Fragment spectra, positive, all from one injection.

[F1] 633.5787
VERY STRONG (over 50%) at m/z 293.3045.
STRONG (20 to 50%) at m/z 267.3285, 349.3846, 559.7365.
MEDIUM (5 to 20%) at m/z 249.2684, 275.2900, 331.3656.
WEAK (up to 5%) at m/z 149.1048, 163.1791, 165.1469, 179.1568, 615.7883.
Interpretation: Best ion formula, uncertain: C41H77O4+. A better scan would help confirm this. Some main peaks are unassigned, so the spectrum may be mixed. tR 3343 s.

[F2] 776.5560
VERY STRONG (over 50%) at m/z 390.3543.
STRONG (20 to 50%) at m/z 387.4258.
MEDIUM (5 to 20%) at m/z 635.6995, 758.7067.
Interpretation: Best ion formula, uncertain: C45H79NO7P+. A better scan would help confirm this. tR 3345 s.

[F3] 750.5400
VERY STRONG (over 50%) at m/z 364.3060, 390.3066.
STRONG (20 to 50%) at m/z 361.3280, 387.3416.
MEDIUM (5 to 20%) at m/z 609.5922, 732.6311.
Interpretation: Best ion formula, uncertain: C43H77NO7P+. A better scan would help confirm this. tR 3348 s.

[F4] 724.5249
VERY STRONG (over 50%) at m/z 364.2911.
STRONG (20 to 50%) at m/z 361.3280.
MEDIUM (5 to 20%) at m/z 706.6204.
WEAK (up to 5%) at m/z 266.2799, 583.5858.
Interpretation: Best ion formula, uncertain: C41H75NO7P+. A better scan would help confirm this. tR 3349 s.

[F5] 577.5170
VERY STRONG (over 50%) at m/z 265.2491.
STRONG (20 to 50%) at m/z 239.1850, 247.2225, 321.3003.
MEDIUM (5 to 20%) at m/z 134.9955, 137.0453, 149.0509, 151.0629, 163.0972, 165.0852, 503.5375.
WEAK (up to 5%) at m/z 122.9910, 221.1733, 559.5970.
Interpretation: Best ion formula, uncertain: C37H69O4+. A better scan would help confirm this. Some main peaks are unassigned, so the spectrum may be mixed. tR 3350 s.

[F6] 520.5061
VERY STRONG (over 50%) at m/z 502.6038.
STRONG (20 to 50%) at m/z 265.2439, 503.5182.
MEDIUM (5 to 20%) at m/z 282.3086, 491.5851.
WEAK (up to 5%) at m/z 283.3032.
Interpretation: The ion is C34H66NO2+. A better scan would help confirm this. Some main peaks are unassigned, so the spectrum may be mixed. tR 3353 s.

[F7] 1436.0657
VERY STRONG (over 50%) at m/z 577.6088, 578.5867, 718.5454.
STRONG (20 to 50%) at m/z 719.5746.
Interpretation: Best ion formula, uncertain: C78H153N2O16P2+. Another ion of the same compound would help confirm this. Some main peaks are unassigned, so the spectrum may be mixed. tR 3359 s.

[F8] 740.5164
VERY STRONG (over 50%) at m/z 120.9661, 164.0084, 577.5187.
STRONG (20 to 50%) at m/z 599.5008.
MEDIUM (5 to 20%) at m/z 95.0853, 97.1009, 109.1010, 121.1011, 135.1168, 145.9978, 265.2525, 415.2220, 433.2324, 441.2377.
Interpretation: The ion is C39H76NNaO8P+. Class: Glycerophospholipids. (p = 0.93). tR 3364 s.
Annotated peaks: 599.5008: C37H68NaO4+ | 441.2377: C21H39NaO6P+ | 433.2324: C19H39NaO7P+ | 415.2220: C19H37NaO6P+ | 265.2525: C18H33O+ | 164.0084: C2H8NNaO4P+ | 145.9978: C2H6NNaO3P+ | 135.1168: C10H15+ | 121.1011: C9H13+ | 109.1010: C8H13+ | 97.1009: C7H13+ | 95.0853: C7H11+

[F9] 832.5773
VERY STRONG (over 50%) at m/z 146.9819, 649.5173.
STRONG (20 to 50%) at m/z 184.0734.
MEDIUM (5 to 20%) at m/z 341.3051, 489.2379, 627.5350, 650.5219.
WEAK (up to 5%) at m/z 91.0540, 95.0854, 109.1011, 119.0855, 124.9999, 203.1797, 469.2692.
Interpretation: Ion C46H84NNaO8P+, likely [M+Na]+ of C46H84NO8P; structure open. Class: Glycerophospholipids. (p = 0.73). tR 3369 s.
Annotated peaks: 489.2379: C25H39NaO6P+ | 341.3051: C21H41O3+ | 146.9819: C2H5NaO4P+ | 95.0854: C7H11+

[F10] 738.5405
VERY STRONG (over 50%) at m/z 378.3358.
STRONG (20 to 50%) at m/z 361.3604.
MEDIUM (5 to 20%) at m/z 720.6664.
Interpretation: The ion is C42H77NO7P+. Class: Glycerophospholipids. A better scan would help confirm this. (p = 0.97). tR 3374 s.
Annotated peaks: 378.3358: C24H44NO2+

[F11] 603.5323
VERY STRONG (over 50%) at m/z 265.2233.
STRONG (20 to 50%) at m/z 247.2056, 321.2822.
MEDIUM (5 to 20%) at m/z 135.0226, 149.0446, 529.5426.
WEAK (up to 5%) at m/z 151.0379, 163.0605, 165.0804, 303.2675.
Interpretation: The ion is C39H71O4+. A better scan would help confirm this. Some main peaks are unassigned, so the spectrum may be mixed. tR 3374 s.

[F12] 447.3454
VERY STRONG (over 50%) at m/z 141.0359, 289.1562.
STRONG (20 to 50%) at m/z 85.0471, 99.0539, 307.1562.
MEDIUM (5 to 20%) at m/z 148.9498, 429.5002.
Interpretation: Best ion formula, uncertain: C28H47O4+. A better scan would help confirm this. Some main peaks are unassigned, so the spectrum may be mixed. tR 3390 s.

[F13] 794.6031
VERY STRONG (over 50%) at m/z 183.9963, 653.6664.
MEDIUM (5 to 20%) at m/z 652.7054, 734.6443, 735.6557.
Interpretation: Best ion formula, uncertain: C46H85NO7P+. A better scan would help confirm this. tR 3392 s.

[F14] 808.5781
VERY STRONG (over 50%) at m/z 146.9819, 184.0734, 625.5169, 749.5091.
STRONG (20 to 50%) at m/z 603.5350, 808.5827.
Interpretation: Best ion formula, uncertain: C44H84NNaO8P+. Class: Glycerophospholipids. (p = 0.77). tR 3396 s.
Annotated peaks: 808.5827: C44H84NNaO8P+ precursor | 749.5091: C41H75NaO8P+ loss of C3H9N | 603.5350: C39H71O4+ | 146.9819: C2H5NaO4P+

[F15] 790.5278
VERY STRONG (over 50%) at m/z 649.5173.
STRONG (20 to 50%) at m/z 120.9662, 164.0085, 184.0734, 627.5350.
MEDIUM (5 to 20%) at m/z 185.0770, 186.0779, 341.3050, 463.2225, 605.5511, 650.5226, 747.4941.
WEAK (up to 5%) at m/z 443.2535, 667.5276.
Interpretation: Ion C43H78NNaO8P+, likely [M+Na]+ of C43H78NO8P; structure open. Class: Glycerophospholipids. (p = 0.81). tR 3400 s.
Annotated peaks: 747.4941: C41H73NaO8P+ loss of C2H5N | 605.5511: C39H73O4+ | 463.2225: C23H37NaO6P+ | 341.3050: C21H41O3+ | 164.0085: C2H8NNaO4P+

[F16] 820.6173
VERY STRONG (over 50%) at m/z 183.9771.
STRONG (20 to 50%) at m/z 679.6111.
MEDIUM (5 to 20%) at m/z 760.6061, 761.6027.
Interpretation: Best ion formula, uncertain: C48H87NO7P+. A better scan would help confirm this. (p = 0.70). tR 3402 s.

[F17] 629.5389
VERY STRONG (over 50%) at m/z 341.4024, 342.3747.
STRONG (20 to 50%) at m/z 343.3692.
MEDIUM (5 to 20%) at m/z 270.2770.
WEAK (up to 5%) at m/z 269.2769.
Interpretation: Best ion formula, uncertain: C41H71O4+. The selected precursor is its M+2 isotope peak. tR 3407 s.

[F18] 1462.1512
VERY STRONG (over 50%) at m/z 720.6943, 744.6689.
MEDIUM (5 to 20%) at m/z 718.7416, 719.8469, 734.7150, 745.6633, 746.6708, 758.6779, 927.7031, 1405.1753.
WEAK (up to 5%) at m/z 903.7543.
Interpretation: Best ion formula, uncertain: C80H164N2NaO14P2+. Another ion of the same compound would help confirm this. Some main peaks are unassigned, so the spectrum may be mixed. tR 3416 s.

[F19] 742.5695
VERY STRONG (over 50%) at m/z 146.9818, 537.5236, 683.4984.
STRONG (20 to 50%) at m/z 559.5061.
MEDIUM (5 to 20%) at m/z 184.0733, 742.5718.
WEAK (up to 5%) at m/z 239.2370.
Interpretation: Best ion formula, uncertain: C40H82NNaO7P+. Class: Glycerophospholipids. (p = 0.71). tR 3420 s.
Annotated peaks: 742.5718: C40H82NNaO7P+ precursor | 683.4984: C37H73NaO7P+ loss of C3H9N | 537.5236: C35H69O3+ | 146.9818: C2H5NaO4P+

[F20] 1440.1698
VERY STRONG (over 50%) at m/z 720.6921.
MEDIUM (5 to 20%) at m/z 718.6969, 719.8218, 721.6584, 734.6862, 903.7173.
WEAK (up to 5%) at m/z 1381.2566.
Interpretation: Best ion formula, uncertain: C80H165N2O14P2+. Another ion of the same compound would help confirm this. Some main peaks are unassigned, so the spectrum may be mixed. tR 3424 s.

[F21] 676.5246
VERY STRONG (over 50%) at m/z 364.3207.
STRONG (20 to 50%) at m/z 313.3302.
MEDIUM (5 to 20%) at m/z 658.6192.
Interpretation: [M+H]+ of PE O-32:1, C37H74NO7P. A better scan would help confirm this. (p = 0.91). tR 3433 s.
Annotated peaks: 364.3207: C23H42NO2+

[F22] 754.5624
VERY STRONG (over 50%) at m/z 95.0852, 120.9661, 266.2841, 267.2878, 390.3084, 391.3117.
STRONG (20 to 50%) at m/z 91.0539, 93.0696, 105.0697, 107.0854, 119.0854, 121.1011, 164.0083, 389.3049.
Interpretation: Fragments with one fitting formula: 121.1011 C9H13+, 119.0854 C9H11+, 107.0854 C8H11+, 105.0697 C8H9+, 95.0852 C7H11+, 93.0696 C7H9+, 91.0539 C7H7+. tR 3438 s.

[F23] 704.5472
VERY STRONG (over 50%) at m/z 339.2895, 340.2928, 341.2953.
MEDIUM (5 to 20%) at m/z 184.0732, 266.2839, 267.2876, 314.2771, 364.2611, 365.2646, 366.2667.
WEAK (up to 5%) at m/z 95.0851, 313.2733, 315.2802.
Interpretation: Best ion formula, uncertain: C39H77NO7P+. Class: Glycerophospholipids. The selected precursor is its M+2 isotope peak. (p = 0.89). tR 3452 s.

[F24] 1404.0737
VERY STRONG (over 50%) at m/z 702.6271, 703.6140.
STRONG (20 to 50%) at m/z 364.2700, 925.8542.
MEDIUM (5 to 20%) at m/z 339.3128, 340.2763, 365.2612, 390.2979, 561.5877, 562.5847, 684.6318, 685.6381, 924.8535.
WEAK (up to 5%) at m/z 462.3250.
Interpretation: Best ion formula, uncertain: C78H153N2O14P2+. Another ion of the same compound would help confirm this. Some main peaks are unassigned, so the spectrum may be mixed. tR 3453 s.

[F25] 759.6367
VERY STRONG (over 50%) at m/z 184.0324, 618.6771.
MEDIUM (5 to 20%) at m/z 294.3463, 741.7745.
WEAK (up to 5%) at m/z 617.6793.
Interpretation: Best ion formula, uncertain: C43H88N2O6P+. A better scan would help confirm this. tR 3462 s.

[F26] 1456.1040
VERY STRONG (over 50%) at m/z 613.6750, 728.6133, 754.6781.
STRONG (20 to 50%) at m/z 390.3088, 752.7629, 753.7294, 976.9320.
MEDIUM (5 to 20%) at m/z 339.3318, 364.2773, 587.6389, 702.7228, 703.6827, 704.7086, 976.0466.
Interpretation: Best ion formula, uncertain: C82H157N2O14P2+. Another ion of the same compound would help confirm this. Some main peaks are unassigned, so the spectrum may be mixed. tR 3468 s.

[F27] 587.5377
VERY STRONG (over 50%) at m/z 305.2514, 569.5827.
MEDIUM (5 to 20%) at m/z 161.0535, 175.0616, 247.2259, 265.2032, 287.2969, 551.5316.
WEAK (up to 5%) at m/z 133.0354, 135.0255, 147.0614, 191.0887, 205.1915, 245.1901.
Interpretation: Best ion formula, uncertain: C39H71O3+. A better scan would help confirm this. Some main peaks are unassigned, so the spectrum may be mixed. tR 3475 s.

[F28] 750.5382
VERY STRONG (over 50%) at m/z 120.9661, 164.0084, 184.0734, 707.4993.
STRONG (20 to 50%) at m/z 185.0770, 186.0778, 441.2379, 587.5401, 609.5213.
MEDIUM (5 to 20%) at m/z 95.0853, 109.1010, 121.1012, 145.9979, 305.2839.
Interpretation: Best ion formula, uncertain: C41H78NNaO7P+. Class: Glycerophospholipids. A better scan would help confirm this. (p = 0.89). tR 3476 s.
Annotated peaks: 707.4993: C39H73NaO7P+ loss of C2H5N | 609.5213: C39H70NaO3+ | 587.5401: C39H71O3+ | 305.2839: C21H37O+ | 164.0084: C2H8NNaO4P+ | 145.9979: C2H6NNaO3P+ | 121.1012: C9H13+ | 109.1010: C8H13+ | 95.0853: C7H11+

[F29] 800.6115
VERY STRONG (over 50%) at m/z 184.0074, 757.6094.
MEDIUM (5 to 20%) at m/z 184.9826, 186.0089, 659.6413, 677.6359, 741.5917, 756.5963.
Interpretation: Best ion formula, uncertain: C45H87NO8P+. A better scan would help confirm this. (p = 0.70). tR 3481 s.
Annotated peaks: 757.6094: C44H86O7P+ loss of HNCO

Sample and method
Source: Homo sapiens
MS platform: LTQ Orbitrap Velos
Treatment: MERS-CoV delta4b mutant infection
Method: lipidomics, positive mode
Material: Calu-3 2B4 cells
Time: 0 hours
Study: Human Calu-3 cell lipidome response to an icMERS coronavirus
